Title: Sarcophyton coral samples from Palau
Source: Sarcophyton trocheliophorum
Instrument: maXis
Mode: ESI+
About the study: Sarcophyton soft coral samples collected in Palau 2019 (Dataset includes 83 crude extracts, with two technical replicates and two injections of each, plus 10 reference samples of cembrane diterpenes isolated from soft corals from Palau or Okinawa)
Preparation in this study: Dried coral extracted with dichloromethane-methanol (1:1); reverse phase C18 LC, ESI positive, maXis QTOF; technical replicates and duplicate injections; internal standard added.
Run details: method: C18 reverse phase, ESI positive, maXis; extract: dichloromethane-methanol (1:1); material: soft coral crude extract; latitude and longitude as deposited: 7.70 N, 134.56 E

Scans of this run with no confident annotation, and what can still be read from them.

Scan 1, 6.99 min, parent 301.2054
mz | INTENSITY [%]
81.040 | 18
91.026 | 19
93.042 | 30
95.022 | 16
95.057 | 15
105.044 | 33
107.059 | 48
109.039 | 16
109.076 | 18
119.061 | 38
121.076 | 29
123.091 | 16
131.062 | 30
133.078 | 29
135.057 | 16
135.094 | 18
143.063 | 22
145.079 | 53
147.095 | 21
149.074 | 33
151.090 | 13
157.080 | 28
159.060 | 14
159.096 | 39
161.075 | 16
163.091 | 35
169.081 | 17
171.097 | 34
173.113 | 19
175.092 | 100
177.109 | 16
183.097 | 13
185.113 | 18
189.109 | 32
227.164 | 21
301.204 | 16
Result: Small ions: 123.091 C7H11N2+, 109.076 C6H9N2+. No formula scored well. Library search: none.

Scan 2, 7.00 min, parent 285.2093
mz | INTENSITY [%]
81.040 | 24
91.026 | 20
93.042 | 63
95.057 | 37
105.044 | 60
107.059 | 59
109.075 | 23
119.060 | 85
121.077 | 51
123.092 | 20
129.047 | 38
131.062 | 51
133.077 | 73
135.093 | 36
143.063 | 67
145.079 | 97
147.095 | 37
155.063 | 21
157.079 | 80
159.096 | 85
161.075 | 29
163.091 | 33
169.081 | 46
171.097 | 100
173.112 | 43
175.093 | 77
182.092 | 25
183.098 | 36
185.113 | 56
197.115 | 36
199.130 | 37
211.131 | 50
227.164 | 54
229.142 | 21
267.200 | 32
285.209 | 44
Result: Small ions: 123.092 C7H11N2+, 119.060 C7H7N2+. No formula scored well. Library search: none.

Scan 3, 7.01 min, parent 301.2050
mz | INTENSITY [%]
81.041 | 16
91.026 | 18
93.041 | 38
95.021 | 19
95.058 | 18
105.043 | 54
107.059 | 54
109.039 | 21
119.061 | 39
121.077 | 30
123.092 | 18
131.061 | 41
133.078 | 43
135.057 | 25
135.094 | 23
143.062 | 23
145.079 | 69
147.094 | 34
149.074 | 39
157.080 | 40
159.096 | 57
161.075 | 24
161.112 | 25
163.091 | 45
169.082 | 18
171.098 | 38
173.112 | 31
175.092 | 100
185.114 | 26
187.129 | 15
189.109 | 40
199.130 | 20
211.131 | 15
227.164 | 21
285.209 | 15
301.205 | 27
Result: Small ions: 123.092 C7H11N2+. No formula scored well. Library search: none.

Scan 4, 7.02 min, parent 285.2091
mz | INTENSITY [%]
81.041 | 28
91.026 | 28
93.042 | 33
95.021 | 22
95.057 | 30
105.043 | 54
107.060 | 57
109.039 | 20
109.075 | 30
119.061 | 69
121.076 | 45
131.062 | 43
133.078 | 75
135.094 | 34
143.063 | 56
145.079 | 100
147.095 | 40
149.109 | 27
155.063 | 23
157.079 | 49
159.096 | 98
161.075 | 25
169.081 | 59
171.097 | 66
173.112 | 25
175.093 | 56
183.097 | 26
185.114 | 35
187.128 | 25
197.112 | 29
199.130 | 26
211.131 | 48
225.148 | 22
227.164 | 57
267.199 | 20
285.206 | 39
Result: Mass differences fit H2O to 267.199. Small ions: 121.076 C7H9N2+, 119.061 C7H7N2+. No formula scored well. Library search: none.

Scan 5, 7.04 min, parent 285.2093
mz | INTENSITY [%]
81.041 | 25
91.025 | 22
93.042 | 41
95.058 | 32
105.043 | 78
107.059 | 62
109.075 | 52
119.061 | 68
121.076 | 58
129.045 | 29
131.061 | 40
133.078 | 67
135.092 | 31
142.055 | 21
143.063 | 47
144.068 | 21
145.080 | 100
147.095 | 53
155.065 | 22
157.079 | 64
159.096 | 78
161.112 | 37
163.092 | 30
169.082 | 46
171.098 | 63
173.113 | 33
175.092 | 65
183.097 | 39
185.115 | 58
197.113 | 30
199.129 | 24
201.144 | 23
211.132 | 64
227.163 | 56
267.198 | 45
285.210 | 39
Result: Mass differences fit H2O to 267.198. Small ions: 129.045 C8H5N2+, 119.061 C7H7N2+. No formula scored well. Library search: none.

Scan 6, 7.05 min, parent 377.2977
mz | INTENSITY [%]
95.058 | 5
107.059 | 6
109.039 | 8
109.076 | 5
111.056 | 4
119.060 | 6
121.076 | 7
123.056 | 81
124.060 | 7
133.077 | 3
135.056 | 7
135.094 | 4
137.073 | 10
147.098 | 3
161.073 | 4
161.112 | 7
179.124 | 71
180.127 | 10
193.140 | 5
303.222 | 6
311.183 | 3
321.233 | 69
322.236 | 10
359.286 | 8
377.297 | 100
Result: Small ions: 123.056 C6H7N2O+, 121.076 C7H9N2+, 109.076 C6H9N2+. No formula scored well. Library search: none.

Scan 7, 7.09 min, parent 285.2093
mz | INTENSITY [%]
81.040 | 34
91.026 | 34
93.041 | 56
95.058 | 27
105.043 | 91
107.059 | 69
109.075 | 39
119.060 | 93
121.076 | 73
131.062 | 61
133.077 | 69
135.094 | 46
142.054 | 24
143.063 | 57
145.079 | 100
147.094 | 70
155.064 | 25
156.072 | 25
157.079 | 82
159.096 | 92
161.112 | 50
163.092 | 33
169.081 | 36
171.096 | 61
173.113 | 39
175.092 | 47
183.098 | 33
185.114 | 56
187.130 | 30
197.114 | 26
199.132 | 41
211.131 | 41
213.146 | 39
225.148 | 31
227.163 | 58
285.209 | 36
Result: No formula scored well. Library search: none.

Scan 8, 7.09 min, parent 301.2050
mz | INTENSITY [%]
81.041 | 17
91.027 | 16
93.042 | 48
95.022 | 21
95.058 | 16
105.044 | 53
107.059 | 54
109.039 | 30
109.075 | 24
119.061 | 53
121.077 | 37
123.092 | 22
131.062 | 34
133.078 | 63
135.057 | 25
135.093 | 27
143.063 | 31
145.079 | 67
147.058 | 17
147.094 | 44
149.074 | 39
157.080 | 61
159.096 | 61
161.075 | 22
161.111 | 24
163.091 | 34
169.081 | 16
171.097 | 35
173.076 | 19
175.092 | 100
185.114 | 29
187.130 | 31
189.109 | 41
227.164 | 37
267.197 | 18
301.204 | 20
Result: Small ions: 123.092 C7H11N2+. No formula scored well. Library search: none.

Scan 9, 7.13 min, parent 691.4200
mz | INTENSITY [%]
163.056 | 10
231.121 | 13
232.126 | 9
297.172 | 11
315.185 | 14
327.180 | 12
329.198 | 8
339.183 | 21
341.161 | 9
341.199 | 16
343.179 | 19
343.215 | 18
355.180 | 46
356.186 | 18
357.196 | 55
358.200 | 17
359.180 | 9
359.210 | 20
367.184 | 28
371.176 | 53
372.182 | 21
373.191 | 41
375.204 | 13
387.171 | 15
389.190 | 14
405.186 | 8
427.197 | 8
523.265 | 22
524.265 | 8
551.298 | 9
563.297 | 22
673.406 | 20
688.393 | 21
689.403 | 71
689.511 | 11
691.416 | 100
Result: Tentative formulas, best first: C37H59N2O10+ (score 0.11, explains 96%). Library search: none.

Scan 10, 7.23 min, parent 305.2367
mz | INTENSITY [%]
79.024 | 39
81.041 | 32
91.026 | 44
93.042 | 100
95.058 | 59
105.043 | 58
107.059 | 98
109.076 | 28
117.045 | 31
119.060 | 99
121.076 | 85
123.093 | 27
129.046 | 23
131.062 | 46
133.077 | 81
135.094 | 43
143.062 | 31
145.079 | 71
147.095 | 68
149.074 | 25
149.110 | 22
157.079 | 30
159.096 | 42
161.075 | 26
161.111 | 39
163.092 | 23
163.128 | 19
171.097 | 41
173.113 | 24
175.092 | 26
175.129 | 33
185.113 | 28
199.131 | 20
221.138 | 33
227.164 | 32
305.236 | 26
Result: No formula scored well. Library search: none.

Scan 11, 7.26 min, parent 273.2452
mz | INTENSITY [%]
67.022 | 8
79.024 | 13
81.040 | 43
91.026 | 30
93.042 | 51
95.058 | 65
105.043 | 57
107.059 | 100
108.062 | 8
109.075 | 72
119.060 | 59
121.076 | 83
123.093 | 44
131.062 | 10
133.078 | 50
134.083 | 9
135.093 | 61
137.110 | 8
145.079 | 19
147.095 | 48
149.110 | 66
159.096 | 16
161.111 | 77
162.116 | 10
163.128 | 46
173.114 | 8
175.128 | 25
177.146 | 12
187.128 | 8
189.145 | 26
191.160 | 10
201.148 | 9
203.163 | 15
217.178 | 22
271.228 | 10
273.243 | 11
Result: No formula scored well. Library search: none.

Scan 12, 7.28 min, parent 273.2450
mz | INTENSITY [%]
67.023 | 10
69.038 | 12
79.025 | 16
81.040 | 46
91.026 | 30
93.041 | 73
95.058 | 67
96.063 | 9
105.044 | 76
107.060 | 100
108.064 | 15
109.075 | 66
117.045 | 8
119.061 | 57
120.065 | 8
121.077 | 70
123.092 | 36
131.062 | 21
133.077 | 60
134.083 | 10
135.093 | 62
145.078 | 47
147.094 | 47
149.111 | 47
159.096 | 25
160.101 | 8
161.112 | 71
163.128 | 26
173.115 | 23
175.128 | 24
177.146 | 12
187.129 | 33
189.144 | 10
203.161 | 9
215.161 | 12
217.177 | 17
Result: No formula scored well. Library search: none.

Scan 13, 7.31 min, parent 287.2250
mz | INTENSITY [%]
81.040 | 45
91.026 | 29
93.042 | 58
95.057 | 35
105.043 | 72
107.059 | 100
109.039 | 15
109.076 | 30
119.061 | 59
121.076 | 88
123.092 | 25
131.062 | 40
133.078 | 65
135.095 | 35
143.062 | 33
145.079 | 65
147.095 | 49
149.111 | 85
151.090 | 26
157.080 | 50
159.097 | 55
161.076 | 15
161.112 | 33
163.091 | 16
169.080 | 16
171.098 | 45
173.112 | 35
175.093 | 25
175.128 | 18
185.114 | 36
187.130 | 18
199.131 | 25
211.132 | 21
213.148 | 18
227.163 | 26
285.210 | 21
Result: Small ions: 123.092 C7H11N2+, 121.076 C7H9N2+, 119.061 C7H7N2+. No formula scored well. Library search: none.

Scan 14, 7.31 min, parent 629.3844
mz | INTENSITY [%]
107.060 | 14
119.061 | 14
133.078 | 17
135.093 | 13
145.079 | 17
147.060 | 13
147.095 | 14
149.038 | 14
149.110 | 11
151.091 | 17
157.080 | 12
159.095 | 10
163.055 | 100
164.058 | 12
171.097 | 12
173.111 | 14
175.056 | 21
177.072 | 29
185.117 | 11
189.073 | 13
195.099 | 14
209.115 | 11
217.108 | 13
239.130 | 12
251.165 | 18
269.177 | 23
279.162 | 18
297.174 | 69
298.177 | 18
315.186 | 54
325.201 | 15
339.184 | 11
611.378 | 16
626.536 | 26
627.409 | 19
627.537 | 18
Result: Small ions: 163.055 C13H7+, 107.060 C6H7N2+. No formula scored well. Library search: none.

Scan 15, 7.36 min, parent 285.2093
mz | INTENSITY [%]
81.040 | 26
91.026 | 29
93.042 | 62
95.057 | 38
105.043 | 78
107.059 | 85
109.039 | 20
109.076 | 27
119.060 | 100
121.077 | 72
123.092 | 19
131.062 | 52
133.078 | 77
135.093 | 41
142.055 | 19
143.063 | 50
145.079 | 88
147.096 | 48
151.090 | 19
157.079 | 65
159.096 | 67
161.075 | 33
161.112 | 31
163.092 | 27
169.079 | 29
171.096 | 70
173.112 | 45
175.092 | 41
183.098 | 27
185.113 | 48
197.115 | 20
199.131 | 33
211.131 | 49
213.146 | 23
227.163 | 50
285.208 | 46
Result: Small ions: 123.092 C7H11N2+, 119.060 C7H7N2+, 109.076 C6H9N2+. No formula scored well. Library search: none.

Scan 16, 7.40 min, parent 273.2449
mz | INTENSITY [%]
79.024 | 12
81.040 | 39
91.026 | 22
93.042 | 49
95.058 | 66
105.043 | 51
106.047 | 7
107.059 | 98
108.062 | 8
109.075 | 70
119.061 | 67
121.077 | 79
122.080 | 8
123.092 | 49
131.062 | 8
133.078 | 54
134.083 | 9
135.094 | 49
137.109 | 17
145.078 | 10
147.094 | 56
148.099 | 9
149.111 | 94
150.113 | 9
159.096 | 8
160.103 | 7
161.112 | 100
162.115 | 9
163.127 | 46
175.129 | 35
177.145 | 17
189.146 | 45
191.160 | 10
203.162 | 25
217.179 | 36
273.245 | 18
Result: No formula scored well. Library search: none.
